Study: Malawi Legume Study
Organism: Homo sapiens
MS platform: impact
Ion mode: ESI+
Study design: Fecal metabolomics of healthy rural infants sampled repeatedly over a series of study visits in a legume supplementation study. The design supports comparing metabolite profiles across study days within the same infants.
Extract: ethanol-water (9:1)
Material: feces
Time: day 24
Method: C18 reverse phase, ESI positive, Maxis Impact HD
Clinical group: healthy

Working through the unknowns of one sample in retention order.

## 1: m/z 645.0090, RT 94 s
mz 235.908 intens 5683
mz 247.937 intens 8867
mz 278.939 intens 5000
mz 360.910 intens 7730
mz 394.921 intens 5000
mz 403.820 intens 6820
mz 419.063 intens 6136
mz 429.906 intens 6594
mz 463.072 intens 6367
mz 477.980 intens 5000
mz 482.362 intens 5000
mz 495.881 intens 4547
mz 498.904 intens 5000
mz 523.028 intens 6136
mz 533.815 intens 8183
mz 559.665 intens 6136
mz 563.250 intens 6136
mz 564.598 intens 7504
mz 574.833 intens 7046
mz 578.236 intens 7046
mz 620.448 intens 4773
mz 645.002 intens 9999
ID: Reads as inorganic or metal-containing ion.

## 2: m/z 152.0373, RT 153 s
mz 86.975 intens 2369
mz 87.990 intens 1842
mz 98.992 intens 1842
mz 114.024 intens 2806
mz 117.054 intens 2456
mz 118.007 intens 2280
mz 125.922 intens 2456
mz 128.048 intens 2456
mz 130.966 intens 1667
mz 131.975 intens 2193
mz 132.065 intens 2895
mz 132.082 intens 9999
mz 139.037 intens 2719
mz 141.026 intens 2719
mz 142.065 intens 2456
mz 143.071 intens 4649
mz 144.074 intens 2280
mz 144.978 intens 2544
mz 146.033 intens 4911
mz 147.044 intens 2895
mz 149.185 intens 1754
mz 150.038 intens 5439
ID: No confident match or formula.

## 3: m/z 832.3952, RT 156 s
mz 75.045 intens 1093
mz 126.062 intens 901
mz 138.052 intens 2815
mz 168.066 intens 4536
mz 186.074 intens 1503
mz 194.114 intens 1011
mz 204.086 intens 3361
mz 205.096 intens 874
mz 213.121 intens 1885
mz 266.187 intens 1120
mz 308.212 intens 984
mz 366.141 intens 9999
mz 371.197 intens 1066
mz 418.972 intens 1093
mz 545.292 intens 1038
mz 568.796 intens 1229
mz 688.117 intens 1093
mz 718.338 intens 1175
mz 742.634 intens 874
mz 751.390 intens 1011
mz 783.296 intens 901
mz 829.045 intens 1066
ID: Small ions: 168.066 C8H10NO3+.

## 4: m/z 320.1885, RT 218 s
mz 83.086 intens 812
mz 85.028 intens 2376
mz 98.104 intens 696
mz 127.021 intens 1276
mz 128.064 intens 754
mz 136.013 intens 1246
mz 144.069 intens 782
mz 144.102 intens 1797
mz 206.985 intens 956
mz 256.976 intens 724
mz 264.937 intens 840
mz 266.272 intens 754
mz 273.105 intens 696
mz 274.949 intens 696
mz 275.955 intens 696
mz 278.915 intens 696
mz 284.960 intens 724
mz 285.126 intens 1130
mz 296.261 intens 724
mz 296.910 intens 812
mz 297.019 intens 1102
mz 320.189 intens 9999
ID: Small ions: 144.102 C7H14NO2+, 83.086 C6H11+.

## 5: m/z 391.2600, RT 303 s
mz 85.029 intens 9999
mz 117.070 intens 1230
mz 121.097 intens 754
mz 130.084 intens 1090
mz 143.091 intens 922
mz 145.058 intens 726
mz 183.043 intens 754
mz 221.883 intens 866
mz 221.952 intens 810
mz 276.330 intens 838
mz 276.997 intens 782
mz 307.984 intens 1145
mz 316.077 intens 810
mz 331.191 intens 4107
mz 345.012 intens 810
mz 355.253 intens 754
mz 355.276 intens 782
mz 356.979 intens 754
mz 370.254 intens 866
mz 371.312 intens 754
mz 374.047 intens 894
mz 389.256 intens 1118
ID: Best ion formula, uncertain: C22H35N2O4+.
Peak assignments: 85.029: C4H5O2+ | 117.070: C9H9+ | 121.097: C4H13N2O2+ | 331.191: C20H27O4+ (loss of C2H8N2)

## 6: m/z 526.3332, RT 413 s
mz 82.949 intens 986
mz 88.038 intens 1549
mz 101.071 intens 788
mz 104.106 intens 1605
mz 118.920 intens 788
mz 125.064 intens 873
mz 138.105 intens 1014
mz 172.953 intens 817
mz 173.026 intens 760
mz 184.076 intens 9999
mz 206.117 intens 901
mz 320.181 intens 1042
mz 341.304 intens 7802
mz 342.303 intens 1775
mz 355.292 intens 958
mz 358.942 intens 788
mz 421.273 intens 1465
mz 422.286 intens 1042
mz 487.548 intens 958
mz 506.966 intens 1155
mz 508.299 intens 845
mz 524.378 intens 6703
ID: Small ions: 101.071 C4H9N2O+.
